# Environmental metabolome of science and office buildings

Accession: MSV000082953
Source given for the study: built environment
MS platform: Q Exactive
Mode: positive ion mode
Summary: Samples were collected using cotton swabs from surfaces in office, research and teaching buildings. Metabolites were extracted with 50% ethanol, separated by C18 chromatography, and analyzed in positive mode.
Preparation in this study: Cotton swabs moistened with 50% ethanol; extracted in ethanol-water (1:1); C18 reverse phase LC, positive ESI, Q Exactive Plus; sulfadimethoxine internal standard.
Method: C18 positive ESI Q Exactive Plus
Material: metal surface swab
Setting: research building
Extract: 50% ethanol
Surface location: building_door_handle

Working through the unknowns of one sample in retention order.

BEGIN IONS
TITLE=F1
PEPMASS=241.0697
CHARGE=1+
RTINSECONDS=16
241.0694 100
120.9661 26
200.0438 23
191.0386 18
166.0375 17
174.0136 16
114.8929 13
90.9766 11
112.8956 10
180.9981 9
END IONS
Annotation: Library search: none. No confident formula. Losses from the precursor: C2H5NO2 to 166.0375.

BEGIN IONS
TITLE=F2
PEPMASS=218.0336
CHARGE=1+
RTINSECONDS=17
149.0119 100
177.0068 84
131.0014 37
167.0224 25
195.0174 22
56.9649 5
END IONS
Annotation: Reads as metal adduct ion.

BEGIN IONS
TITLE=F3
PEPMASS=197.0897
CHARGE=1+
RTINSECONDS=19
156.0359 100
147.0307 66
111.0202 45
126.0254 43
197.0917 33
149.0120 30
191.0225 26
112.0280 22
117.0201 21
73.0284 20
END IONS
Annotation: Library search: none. No confident formula. Fragments with one fitting formula: 73.0284 C3H5O2+.

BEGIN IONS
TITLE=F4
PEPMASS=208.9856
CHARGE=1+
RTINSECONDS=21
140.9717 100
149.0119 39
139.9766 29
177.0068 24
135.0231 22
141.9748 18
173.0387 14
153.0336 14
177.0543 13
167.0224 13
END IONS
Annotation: Reads as inorganic or metal-containing ion. This scan alone may not settle the call.

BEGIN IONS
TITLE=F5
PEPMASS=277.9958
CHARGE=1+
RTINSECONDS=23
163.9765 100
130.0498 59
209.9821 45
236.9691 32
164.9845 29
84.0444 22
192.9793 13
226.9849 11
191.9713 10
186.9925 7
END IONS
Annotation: Reads as inorganic or metal-containing ion.

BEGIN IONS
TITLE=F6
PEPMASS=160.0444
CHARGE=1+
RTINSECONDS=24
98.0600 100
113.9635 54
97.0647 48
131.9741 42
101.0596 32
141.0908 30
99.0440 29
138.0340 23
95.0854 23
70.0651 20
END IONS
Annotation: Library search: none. No confident formula. Fragments with one fitting formula: 101.0596 C5H9O2+, 99.0440 C5H7O2+, 98.0600 C5H8NO+, 97.0647 C6H9O+, 70.0651 C4H8N+. Possible markers: 70.0651 (proline immonium).

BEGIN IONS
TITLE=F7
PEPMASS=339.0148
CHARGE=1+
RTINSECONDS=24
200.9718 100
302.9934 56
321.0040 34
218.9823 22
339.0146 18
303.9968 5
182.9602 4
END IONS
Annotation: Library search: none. No confident formula. Losses from the precursor: H2O to 321.0040, 2 H2O to 302.9934.

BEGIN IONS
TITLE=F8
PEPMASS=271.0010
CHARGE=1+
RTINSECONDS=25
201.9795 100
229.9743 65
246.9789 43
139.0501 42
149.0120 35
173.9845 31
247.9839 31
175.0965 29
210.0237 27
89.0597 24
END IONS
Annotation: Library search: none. No confident formula.

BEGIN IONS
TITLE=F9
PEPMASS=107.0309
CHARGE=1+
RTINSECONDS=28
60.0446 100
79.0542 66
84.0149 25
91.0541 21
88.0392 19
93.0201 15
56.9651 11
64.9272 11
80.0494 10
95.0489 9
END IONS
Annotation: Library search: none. No confident formula.

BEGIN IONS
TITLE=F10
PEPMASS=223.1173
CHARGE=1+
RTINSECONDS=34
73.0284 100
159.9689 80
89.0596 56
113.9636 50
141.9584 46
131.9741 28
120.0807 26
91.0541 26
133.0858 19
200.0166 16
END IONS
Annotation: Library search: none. No confident formula. Fragments with one fitting formula: 120.0807 C8H10N+, 89.0596 C4H9O2+, 73.0284 C3H5O2+. Possible markers: 120.0807 (phenylalanine immonium), 89.0596 (polyethylene glycol unit).

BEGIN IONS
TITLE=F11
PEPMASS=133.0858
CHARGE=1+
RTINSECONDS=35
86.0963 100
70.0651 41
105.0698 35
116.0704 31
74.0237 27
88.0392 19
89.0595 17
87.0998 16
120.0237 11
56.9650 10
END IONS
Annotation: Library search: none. No confident formula. Fragments with one fitting formula: 89.0595 C4H9O2+, 88.0392 C3H6NO2+, 74.0237 C2H4NO2+, 70.0651 C4H8N+. Possible markers: 89.0595 (polyethylene glycol unit), 70.0651 (proline immonium).

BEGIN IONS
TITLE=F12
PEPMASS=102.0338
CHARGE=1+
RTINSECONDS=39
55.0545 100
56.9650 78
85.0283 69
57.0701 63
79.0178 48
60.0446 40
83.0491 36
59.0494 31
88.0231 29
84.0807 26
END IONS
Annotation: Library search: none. No confident formula.

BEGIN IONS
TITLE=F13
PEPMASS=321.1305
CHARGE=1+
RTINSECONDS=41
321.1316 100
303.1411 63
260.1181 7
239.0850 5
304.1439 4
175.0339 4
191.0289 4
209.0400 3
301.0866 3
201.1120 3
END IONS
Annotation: Tentative composition C15H22NaO6+. This scan alone may not settle the call.

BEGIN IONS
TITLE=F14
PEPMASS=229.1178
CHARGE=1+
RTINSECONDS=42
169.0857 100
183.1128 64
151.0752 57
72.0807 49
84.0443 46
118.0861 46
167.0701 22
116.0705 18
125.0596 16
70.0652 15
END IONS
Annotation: Tentatively Pyroglutamylvaline, CC(C)C(NC(=O)C1CCC(=O)N1)C(=O)O or a related isomer (C10H16N2O4, [M+H]+). Likely class: Carboxylic acids and derivatives.
Assigned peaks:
183.1128 = C9H15N2O2+ (CH2O2 lost)
169.0857 = C9H13O3+ (CH4N2O lost)
167.0701 = C9H11O3+ (CH6N2O lost)
151.0752 = C9H11O2+ (CH6N2O2 lost)
125.0596 = C7H9O2+ (C3H8N2O2 lost)
118.0861 = C5H12NO2+ (C5H5NO2 lost)
116.0705 = C5H10NO2+ (C5H7NO2 lost)
84.0443 = C4H6NO+ (C6H11NO3 lost)
72.0807 = C4H10N+ (C6H7NO4 lost)
70.0652 = C4H8N+ (C6H9NO4 lost)

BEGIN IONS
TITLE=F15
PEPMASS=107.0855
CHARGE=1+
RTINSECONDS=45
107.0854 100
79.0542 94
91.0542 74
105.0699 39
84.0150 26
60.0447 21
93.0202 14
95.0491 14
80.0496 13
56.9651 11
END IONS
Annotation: Tentative composition C8H11+. The call may need more than this one scan.
Assigned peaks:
107.0854 = C8H11+ precursor
91.0542 = C7H7+ (CH4 lost)
79.0542 = C6H7+ (C2H4 lost)
Ranked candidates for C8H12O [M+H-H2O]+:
0.05 2,5-dimethylcyclohexa-2,4-dien-1-ol, CC1=CC=C(C)C(O)C1
0.04 1,5-dimethylcyclohexa-2,4-dien-1-ol, CC1=CC=CC(C)(O)C1
0.04 1,4-dimethylcyclohexa-2,4-dien-1-ol, CC1=CCC(C)(O)C=C1
0.87 other

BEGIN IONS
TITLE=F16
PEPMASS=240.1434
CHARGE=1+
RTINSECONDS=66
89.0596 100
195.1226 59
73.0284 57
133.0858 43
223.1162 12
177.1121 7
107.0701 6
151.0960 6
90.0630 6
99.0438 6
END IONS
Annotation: Likely 2-[2-[2-(2-hydroxyethoxy)ethoxy]ethoxy]ethyl formate, O=COCCOCCOCCOCCO (C9H18O6, [M+NH4]+).
Assigned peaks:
195.1226 = C8H19O5+ (CH3NO lost)
151.0960 = C6H15O4+ (C3H7NO2 lost)
107.0701 = C4H11O3+ (C5H11NO3 lost)
99.0438 = C5H7O2+ (C4H15NO4 lost)
89.0596 = C4H9O2+ (C5H13NO4 lost)
73.0284 = C3H5O2+ (C6H17NO4 lost)
Ranked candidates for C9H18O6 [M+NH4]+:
0.73 2-[2-[2-(2-hydroxyethoxy)ethoxy]ethoxy]ethyl formate, O=COCCOCCOCCOCCO
0.27 other

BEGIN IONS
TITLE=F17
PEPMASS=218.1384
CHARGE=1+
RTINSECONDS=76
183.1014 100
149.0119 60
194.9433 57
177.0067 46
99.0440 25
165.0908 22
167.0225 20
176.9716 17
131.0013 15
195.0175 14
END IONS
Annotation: Likely formula C10H16O4 ([M+NH4]+, ion C10H20NO4+).

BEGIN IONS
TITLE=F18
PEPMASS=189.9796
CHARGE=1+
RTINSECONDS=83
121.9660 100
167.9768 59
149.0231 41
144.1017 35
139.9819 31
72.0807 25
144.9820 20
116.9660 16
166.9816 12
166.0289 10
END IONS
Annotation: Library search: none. No confident formula.

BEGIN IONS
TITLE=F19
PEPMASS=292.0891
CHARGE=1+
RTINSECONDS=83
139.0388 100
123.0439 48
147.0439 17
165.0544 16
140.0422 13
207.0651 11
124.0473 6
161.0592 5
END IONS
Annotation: Likely epicatechin, Oc1cc(O)c2c(c1)OC(c1ccc(O)c(O)c1)C(O)C2 (C15H14O6, [M+H]+). The selected precursor is its M+1 isotope peak.

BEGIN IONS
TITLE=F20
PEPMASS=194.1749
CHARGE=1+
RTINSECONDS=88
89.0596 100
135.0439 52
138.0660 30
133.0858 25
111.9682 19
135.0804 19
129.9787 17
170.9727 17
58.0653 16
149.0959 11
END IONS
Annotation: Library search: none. No confident formula.

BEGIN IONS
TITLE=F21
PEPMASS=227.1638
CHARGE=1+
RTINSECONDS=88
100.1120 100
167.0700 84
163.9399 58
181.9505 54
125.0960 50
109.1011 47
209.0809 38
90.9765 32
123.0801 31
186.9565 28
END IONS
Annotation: Tentative composition C13H23O3+. This scan alone may not settle the call.

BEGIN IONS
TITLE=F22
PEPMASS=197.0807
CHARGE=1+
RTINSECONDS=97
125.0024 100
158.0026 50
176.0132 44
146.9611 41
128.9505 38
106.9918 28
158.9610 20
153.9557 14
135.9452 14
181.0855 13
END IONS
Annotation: Likely formula C10H12O4 ([M+H]+, ion C10H13O4+). Much of the strong signal is not assigned to this ion.

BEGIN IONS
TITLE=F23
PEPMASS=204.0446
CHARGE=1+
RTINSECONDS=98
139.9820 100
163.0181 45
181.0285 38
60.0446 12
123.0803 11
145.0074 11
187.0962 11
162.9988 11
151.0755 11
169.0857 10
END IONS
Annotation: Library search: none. No confident formula. Fragments with one fitting formula: 60.0446 C2H6NO+.

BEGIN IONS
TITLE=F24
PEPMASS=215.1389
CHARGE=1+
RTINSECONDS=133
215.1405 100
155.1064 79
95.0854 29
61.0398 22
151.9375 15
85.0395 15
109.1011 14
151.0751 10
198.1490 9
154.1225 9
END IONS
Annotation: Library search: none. Formula candidates: C10H19N2O3+ (82% of fragment height). Fragments with one fitting formula: 155.1064 C9H15O2+, 154.1225 C9H16NO+, 109.1011 C8H13+, 95.0854 C7H11+, 85.0395 C3H5N2O+.

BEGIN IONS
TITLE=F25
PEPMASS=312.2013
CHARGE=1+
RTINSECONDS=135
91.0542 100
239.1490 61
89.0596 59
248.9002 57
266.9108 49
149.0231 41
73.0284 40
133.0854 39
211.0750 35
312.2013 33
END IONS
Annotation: Tentative composition C13H30NO7+. This scan alone may not settle the call.
Assigned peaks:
312.2013 = C13H30NO7+ precursor
239.1490 = C10H23O6+ (C3H7NO lost)
91.0542 = C7H7+
89.0596 = C4H9O2+
73.0284 = C3H5O2+

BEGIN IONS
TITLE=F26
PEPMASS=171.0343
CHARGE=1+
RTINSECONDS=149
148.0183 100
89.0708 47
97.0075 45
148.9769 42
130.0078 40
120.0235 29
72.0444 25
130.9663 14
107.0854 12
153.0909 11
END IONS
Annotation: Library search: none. No confident formula.

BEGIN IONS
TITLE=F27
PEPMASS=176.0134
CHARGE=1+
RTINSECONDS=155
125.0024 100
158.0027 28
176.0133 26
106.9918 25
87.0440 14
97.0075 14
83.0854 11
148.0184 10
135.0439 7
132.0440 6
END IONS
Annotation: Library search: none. No confident formula. Losses from the precursor: H2O to 158.0027, CO to 148.0184.

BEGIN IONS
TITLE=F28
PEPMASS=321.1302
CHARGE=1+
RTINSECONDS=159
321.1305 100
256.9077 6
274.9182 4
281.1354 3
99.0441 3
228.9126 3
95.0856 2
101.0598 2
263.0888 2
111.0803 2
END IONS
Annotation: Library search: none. No confident formula. Fragments with one fitting formula: 111.0803 C7H11O+, 101.0598 C5H9O2+, 99.0441 C5H7O2+, 95.0856 C7H11+.

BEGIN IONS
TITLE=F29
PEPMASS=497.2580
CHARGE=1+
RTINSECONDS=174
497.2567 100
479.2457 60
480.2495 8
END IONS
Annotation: Likely formula C20H42O12 ([M+Na]+, ion C20H42NaO12+). This ion alone may not settle the call.
Assigned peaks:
497.2567 = C20H42NaO12+ precursor
479.2457 = C20H40NaO11+ (H2O lost)

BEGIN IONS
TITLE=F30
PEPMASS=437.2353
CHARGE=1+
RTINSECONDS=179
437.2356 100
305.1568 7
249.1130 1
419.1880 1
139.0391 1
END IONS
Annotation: Likely Nonaethylene glycol, OCCOCCOCCOCCOCCOCCOCCOCCOCCO (C18H38O10, [M+Na]+).
Assigned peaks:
437.2356 = C18H38NaO10+ precursor
305.1568 = C12H26NaO7+ (C6H12O3 lost)
139.0391 = C7H7O3+
Ranked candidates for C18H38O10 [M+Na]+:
0.81 Nonaethylene glycol, OCCOCCOCCOCCOCCOCCOCCOCCOCCO
0.19 other
